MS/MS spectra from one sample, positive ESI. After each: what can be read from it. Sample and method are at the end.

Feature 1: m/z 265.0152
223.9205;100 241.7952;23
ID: Reads as inorganic or metal-containing ion. A better scan would help confirm this. Elutes at 9.6 min. Energy setting: 35.

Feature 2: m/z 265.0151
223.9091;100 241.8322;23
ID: Reads as inorganic or metal-containing ion. A better scan would help confirm this. Elutes at 9.7 min. Energy setting: 35.

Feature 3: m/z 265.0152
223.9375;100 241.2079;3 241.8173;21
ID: Reads as inorganic or metal-containing ion. A better scan would help confirm this. Elutes at 9.7 min. Energy setting: 35.

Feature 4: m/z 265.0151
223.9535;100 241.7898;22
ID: Reads as inorganic or metal-containing ion. Elutes at 9.7 min. Energy setting: 35.

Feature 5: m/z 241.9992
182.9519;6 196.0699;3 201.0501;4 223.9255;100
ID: Reads as inorganic or metal-containing ion. Elutes at 9.7 min. Energy setting: 35.

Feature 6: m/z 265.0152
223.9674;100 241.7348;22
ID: Reads as inorganic or metal-containing ion. A better scan would help confirm this. Elutes at 9.7 min. Energy setting: 35.

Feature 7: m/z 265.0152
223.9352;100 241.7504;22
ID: Reads as inorganic or metal-containing ion. A better scan would help confirm this. Elutes at 9.8 min. Energy setting: 35.

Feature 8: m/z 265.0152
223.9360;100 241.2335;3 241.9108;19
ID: Reads as inorganic or metal-containing ion. Elutes at 9.8 min. Energy setting: 35.

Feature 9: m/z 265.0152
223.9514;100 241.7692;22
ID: Reads as inorganic or metal-containing ion. A better scan would help confirm this. Elutes at 9.8 min. Energy setting: 35.

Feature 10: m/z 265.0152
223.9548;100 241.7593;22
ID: Reads as inorganic or metal-containing ion. A better scan would help confirm this. Elutes at 9.8 min. Energy setting: 35.

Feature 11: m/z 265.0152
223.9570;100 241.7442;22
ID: Reads as inorganic or metal-containing ion. A better scan would help confirm this. Elutes at 9.9 min. Energy setting: 35.

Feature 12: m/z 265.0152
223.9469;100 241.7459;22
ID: Reads as inorganic or metal-containing ion. A better scan would help confirm this. Elutes at 9.9 min. Energy setting: 35.

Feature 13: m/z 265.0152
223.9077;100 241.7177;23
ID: Reads as inorganic or metal-containing ion. A better scan would help confirm this. Elutes at 9.9 min. Energy setting: 35.

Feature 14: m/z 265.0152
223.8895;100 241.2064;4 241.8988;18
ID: Reads as inorganic or metal-containing ion. A better scan would help confirm this. Elutes at 9.9 min. Energy setting: 35.

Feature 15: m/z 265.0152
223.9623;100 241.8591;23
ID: Reads as inorganic or metal-containing ion. A better scan would help confirm this. Elutes at 10.0 min. Energy setting: 35.

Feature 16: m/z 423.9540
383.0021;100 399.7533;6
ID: Reads as inorganic or metal-containing ion. A better scan would help confirm this. Elutes at 10.0 min. Energy setting: 35.

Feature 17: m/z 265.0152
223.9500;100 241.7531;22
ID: Reads as inorganic or metal-containing ion. A better scan would help confirm this. Elutes at 10.0 min. Energy setting: 35.

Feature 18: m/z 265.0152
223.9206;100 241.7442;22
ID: Reads as inorganic or metal-containing ion. A better scan would help confirm this. Elutes at 10.0 min. Energy setting: 35.

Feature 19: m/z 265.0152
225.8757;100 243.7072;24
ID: Reads as inorganic or metal-containing ion. A better scan would help confirm this. Elutes at 10.0 min. Energy setting: 35.

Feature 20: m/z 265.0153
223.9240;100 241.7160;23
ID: Reads as inorganic or metal-containing ion. A better scan would help confirm this. Elutes at 10.0 min. Energy setting: 35.

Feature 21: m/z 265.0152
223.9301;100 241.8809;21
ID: Reads as inorganic or metal-containing ion. A better scan would help confirm this. Elutes at 10.0 min. Energy setting: 35.

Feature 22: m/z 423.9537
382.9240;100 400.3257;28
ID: Reads as inorganic or metal-containing ion. A better scan would help confirm this. Elutes at 10.1 min. Energy setting: 35.

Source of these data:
Listed for the study as a whole: Petroselinum crispum, blank sample
Instrument: LTQ-FT (Thermo Fisher Scientific)
This injection: organism: Petroselinum crispum; tissue: root; treatment: cultivation shelf grown, 34S labeled; cultivar: Paramount
Data set: LC-MS analysis of parsley
